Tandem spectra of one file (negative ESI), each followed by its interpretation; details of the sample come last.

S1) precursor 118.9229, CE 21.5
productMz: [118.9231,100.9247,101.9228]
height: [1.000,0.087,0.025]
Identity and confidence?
Likely inorganic or metal-containing ion. This scan alone may not settle the call. The spectrum may be mixed. tR 1449 s.

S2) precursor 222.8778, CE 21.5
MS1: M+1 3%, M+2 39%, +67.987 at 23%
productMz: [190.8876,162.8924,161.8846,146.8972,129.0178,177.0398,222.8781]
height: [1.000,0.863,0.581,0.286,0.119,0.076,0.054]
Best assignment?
Likely inorganic or metal-containing ion. tR 1449 s.

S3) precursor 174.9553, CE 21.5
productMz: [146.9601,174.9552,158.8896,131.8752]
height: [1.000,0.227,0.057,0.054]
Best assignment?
Likely inorganic or metal-containing ion. tR 1449 s.

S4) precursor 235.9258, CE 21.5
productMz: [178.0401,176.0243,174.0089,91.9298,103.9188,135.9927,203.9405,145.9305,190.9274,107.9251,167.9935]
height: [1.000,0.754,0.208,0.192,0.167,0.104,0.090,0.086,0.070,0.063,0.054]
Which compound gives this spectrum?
Likely inorganic or metal-containing ion. This scan alone may not settle the call. The spectrum may be mixed. tR 1449 s.

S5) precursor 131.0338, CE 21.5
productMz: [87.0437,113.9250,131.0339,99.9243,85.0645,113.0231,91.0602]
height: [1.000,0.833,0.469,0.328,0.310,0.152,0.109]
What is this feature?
Losses from the precursor: CO2 to 87.0437. The spectrum may be mixed. tR 1449 s.

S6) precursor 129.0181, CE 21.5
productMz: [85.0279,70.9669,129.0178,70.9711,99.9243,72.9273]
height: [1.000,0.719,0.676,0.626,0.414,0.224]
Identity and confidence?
Likely inorganic or metal-containing ion. This scan alone may not settle the call. The spectrum may be mixed. tR 1449 s.

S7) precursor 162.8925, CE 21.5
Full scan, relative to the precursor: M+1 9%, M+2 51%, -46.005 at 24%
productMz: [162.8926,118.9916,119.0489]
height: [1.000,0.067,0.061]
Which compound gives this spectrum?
Likely inorganic or metal-containing ion. This scan alone may not settle the call. tR 1449 s.

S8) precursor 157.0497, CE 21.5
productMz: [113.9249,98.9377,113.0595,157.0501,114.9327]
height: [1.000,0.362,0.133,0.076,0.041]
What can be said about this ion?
Likely inorganic or metal-containing ion. The spectrum may be mixed. tR 1450 s.

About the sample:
Species: Solanum lycopersicum
MS platform: Thermo Q Exactive Plus Orbitrap
This injection: material: roots; extract: isopropanol/chloroform/methanol lipid extraction; treatment: control (no waterlogging); strain: Moneymaker; method: C30 reversed phase, negative mode; chromatography: Reversed phase; Thermo Accucore C30 (150 x 2.1mm,2.6um)
Project: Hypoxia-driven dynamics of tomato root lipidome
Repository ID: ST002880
